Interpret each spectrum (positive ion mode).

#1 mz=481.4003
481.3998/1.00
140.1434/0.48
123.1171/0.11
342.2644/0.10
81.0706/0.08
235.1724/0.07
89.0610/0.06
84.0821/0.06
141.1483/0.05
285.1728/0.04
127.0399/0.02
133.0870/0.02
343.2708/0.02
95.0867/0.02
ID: Likely Bis(2,2,6,6-tetramethyl-4-piperidyl)sebacate, CC1(C)CC(OC(=O)CCCCCCCCC(=O)OC2CC(C)(C)NC(C)(C)C2)CC(C)(C)N1 (C28H52N2O4, [M+H]+). Likely class: Fatty Acyls. RT 191 s.
Structure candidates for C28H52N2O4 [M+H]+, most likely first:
- 0.78 Bis(2,2,6,6-tetramethyl-4-piperidyl)sebacate, CC1(C)CC(OC(=O)CCCCCCCCC(=O)OC2CC(C)(C)NC(C)(C)C2)CC(C)(C)N1
- 0.22 other
Annotated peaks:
- 81.0706: C6H9+
- 123.1171: C9H15+
- 127.0399: C6H7O3+
- 140.1434: C9H18N+ from *C1CC(C)(C)NC(C)(C)C1
- 342.2644: C19H36NO4+ from *OC(=O)CCCCCCCCC(=O)OC1CC(C)(C)NC(C)(C)C1
- 481.3998: C28H53N2O4+ precursor

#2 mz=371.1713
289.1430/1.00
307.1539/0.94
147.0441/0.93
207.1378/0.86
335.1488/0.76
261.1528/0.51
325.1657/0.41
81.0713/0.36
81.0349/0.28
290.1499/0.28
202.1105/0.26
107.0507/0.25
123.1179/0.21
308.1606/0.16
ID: Ion C18H27O8+, likely [M+H]+ of C18H26O8; structure open. RT 194 s.
Structure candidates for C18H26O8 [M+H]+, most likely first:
- 0.10 C=CCCCCCCCCC1CC2(OC(=O)C(O)C2(O)C(=O)O)C(=O)O1
- 0.90 other
Annotated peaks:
- 123.1179: C9H15+
- 147.0441: C9H7O2+
- 207.1378: C13H19O2+ (loss of C5H8O6)
- 289.1430: C17H21O4+ (loss of CH6O4)
- 307.1539: C17H23O5+ (loss of CH2O2 + H2O)
- 325.1657: C17H25O6+ (loss of CH2O2)
- 335.1488: C18H23O6+ (loss of 2 H2O)

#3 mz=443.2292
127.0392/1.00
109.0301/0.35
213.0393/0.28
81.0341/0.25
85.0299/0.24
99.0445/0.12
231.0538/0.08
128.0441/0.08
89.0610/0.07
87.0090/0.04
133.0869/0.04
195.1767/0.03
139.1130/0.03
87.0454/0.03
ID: Ion formula probably C22H35O9+. This ion alone may not settle the call. RT 184 s.
Annotated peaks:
- 81.0341: C5H5O+
- 99.0445: C5H7O2+
- 127.0392: C6H7O3+
- 213.0393: C9H9O6+

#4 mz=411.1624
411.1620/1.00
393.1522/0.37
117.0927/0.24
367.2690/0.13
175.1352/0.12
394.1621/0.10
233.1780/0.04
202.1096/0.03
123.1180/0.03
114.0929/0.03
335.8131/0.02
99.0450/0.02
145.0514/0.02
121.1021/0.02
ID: Ion formula C18H28NaO9+; adduct and structure open. This ion alone may not settle the call. RT 193 s.

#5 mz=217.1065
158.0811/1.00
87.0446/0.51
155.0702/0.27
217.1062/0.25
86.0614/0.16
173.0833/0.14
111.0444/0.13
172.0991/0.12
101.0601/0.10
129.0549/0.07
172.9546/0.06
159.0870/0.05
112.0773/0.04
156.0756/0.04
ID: Ion formula probably C9H14N4NaO+. This spectrum alone may not be enough to confirm it. RT 209 s.

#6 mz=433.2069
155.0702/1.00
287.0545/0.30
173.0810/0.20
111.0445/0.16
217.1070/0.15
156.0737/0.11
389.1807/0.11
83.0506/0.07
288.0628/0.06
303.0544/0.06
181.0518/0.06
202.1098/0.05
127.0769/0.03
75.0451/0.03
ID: Ion C20H33O10+, likely [M+H]+ of C20H32O10; structure open. This scan alone may not settle the call. RT 182 s.
Structure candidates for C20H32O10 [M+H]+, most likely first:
- 0.21 1,4,7,14,17,20-hexaoxacyclohexacosane-8,13,21,26-tetrone, O=C1CCCCC(=O)OCCOCCOC(=O)CCCCC(=O)OCCOCCO1
- 0.79 other
Annotated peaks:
- 111.0445: C6H7O2+
- 155.0702: C8H11O3+
- 173.0810: C8H13O4+
- 217.1070: C10H17O5+
- 389.1807: C18H29O9+ (loss of C2H4O)

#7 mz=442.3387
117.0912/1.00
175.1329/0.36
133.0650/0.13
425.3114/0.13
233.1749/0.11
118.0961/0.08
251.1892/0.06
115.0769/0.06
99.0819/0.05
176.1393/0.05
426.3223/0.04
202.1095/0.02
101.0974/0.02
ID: Likely PPG (7), CC(O)COC(C)COC(C)COC(C)COC(C)COC(C)COC(C)CO (C21H44O8, [M+NH4]+). Likely class: Organooxygen compounds. RT 214 s.
Structure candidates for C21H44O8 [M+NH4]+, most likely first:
- 0.74 PPG (7), CC(O)COC(C)COC(C)COC(C)COC(C)COC(C)COC(C)CO
- 0.04 CC(O)COCC(C)OCC(C)OCC(C)OCC(C)OCC(C)OCC(C)O
- 0.22 other
Annotated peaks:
- 117.0912: C6H13O2+
- 133.0650: C9H9O+
- 175.1329: C9H19O3+
- 233.1749: C12H25O4+
- 425.3114: C21H45O8+ (loss of NH3)

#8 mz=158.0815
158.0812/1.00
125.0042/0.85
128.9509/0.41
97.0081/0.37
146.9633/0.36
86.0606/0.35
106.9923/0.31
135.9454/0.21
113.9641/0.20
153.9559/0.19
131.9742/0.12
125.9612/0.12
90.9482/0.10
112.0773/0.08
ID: Ion formula C7H12NO3+; adduct and structure open. This ion alone may not settle the call. Much of the strong signal is not assigned to this ion. RT 185 s.

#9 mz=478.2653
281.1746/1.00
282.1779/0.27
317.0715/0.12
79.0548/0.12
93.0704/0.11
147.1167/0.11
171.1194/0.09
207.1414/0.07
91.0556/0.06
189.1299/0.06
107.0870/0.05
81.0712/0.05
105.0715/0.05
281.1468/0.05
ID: Ion C22H40NO10+, likely [M+NH4]+ of C22H36O10; structure open. This scan alone may not settle the call. RT 203 s.
Annotated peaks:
- 79.0548: C6H7+
- 93.0704: C7H9+
- 147.1167: C11H15+
- 281.1746: C16H25O4+ (loss of C6H15NO6)

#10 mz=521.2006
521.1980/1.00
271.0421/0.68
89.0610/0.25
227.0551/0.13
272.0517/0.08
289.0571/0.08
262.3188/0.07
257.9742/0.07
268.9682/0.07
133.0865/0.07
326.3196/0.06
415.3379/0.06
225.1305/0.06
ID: Ion formula C24H34NaO11+; adduct and structure open. This scan alone may not settle the call. RT 214 s.
Annotated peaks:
- 133.0865: C6H13O3+
- 227.0551: C10H11O6+
- 271.0421: C9H12NaO8+
- 289.0571: C11H13O9+
- 521.1980: C24H34NaO11+ precursor

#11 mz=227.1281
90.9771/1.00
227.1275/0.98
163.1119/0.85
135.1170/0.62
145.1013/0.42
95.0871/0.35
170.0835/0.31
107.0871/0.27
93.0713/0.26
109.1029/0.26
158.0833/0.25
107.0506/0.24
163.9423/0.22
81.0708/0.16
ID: Ion formula C12H19O4+; adduct and structure open. This scan alone may not settle the call. RT 201 s.

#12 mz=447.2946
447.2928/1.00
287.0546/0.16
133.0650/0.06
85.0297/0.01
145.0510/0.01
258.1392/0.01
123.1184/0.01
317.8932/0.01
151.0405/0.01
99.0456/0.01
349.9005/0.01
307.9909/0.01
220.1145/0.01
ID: Ion formula probably C21H44NaO8+. This ion alone may not settle the call. RT 213 s.

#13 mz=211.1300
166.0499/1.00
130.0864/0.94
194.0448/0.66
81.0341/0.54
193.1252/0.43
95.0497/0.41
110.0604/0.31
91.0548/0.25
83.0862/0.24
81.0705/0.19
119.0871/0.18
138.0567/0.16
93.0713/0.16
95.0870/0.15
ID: Fragments with one fitting formula: 83.0862 C6H11+. RT 186 s.

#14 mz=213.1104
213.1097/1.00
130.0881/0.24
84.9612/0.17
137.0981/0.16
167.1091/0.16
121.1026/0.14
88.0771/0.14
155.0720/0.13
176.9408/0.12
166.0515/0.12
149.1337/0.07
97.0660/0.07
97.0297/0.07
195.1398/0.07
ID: Ion formula probably C9H18NaO4+. This ion alone may not settle the call. RT 204 s.

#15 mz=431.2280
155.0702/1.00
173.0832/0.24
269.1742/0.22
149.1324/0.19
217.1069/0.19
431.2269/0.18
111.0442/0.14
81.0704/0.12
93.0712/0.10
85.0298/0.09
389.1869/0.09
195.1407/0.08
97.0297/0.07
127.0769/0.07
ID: Ion formula probably C21H35O9+. RT 197 s.
Annotated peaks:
- 81.0704: C6H9+
- 111.0442: C6H7O2+
- 149.1324: C11H17+
- 155.0702: C8H11O3+
- 217.1069: C10H17O5+
- 431.2269: C21H35O9+ precursor

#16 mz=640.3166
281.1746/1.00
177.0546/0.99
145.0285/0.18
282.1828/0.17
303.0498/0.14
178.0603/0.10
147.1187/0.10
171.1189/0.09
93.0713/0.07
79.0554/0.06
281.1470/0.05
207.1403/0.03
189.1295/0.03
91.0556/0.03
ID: Ion C28H50NO15+, likely [M+NH4]+ of C28H46O15; structure open. This scan alone may not settle the call. RT 190 s.
Annotated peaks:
- 79.0554: C6H7+
- 145.0285: C9H5O2+
- 177.0546: C10H9O3+
- 281.1746: C16H25O4+
- 282.1828: C16H26O4+•
- 303.0498: C15H11O7+

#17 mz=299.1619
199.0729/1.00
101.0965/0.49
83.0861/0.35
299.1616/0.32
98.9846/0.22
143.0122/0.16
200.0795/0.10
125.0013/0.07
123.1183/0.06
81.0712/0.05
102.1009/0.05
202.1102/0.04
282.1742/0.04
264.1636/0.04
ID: Likely Bis(2-butoxyethyl) hydrogen phosphate, CCCCOCCOP(=O)(O)OCCOCCCC (C12H27O6P, [M+H]+). Likely class: Organic phosphoric acids and derivatives. RT 196 s.
Structure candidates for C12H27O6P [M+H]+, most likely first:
- 0.77 Bis(2-butoxyethyl) hydrogen phosphate, CCCCOCCOP(=O)(O)OCCOCCCC
- 0.23 other
Annotated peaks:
- 83.0861: C6H11+
- 98.9846: H4O4P+
- 101.0965: C6H13O+ from *CCOCCCC
- 199.0729: C6H16O5P+ from *OP(=O)(O)OCCOCCCC
- 299.1616: C12H28O6P+ precursor

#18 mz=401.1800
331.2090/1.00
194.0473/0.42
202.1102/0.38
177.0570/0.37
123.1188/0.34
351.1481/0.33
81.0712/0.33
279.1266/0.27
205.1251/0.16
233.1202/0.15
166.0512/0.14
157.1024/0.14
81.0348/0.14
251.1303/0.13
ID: Ion formula C19H29O9+; adduct and structure open. This scan alone may not settle the call. Much of the strong signal is not assigned to this ion. RT 201 s.

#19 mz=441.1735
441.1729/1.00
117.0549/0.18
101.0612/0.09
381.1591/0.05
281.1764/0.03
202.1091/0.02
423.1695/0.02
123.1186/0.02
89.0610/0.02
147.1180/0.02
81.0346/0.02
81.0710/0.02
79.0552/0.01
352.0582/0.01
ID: Ion formula probably C19H30NaO10+. This ion alone may not settle the call. RT 206 s.

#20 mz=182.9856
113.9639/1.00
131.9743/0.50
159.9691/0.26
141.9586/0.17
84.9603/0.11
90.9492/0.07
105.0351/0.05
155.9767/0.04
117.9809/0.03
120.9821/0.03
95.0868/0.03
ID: Reads as inorganic or metal-containing ion. RT 211 s.

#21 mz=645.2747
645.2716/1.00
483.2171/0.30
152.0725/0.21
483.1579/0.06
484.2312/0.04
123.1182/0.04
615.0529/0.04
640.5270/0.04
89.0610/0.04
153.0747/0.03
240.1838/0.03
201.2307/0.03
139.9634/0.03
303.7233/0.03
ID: Ion formula probably C28H46NaO15+. This scan alone may not settle the call. RT 191 s.

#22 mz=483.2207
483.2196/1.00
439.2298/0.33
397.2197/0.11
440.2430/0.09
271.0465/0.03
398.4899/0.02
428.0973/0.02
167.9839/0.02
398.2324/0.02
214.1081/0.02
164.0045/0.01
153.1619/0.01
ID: Ion formula probably C22H36NaO10+. RT 183 s.
Annotated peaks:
- 271.0465: C11H11O8+
- 397.2197: C19H34NaO7+ (loss of C3H2O3)
- 439.2298: C21H36NaO8+ (loss of CO2)
- 483.2196: C22H36NaO10+ precursor

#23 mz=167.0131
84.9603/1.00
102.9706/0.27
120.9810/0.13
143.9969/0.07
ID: Reads as inorganic or metal-containing ion. RT 187 s.

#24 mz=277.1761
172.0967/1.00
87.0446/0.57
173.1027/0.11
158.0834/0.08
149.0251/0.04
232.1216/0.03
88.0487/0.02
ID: Ion formula probably C12H25N2O5+. RT 195 s.
Annotated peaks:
- 87.0446: C4H7O2+ (loss of C8H18N2O3)
- 172.0967: C8H14NO3+ (loss of C4H11NO2)

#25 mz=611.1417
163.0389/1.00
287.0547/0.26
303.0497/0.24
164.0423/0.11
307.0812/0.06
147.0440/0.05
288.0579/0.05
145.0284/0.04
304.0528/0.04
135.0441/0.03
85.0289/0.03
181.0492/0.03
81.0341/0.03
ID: Tentatively 6''-O-Caffeoylastragalin, O=C(C=Cc1ccc(O)c(O)c1)OCC1OC(Oc2c(-c3ccc(O)cc3)oc3cc(O)cc(O)c3c2=O)C(O)C(O)C1O or a related isomer (C30H26O14, [M+H]+). Likely class: Flavonoids. RT 191 s.
Structure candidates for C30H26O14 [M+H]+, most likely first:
- 0.34 6''-O-Caffeoylastragalin, O=C(C=Cc1ccc(O)c(O)c1)OCC1OC(Oc2c(-c3ccc(O)cc3)oc3cc(O)cc(O)c3c2=O)C(O)C(O)C1O
- 0.05 O=C(C=Cc1ccc(O)c(O)c1)OCC1OC(Oc2cc3c(O)cc(=O)cc-3oc2-c2ccc(O)c(O)c2)C(O)C(O)C1O
- 0.61 other
Annotated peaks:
- 145.0284: C9H5O2+
- 147.0440: C9H7O2+
- 163.0389: C9H7O3+
- 287.0547: C15H11O6+
- 303.0497: C15H11O7+
- 307.0812: C15H15O7+

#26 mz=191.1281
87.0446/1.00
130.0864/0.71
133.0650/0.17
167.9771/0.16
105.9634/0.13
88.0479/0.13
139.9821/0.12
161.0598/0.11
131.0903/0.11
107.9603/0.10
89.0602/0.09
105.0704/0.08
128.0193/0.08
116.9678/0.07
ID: Ion C9H19O4+, likely [M+H]+ of C9H18O4; structure open. Much of the strong signal is not assigned to this ion. RT 200 s.

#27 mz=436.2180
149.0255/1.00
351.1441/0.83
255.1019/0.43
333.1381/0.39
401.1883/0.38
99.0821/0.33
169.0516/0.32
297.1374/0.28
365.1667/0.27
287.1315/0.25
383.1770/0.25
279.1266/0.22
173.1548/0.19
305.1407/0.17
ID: Ion formula probably C19H34NO10+. This scan alone may not settle the call. RT 203 s.

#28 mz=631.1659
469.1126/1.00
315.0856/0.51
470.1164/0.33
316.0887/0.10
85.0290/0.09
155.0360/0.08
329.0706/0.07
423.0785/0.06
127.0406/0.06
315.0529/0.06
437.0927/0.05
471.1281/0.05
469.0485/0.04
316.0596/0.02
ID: Ion formula probably C30H31O15+. RT 193 s.
Annotated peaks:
- 85.0290: C4H5O2+
- 423.0785: C15H19O14+
- 437.0927: C16H21O14+ (loss of C14H10O)
- 469.1126: C24H21O10+ (loss of C6H10O5)
- 471.1281: C24H23O10+ (loss of C6H8O5)

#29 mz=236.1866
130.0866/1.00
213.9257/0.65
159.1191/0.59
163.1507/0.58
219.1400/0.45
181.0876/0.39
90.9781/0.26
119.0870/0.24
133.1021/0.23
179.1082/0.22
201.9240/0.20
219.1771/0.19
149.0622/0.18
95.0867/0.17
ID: No annotation. RT 200 s.

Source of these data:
Organism or sample type: Zea mays
Instrument: Q-Exactive
Method: Q-Exactive LC-MS/MS
Health: infected
Dataset: 3D-Maize I
Tags: Maize, Metabolomics, LC-MS/MS
MassIVE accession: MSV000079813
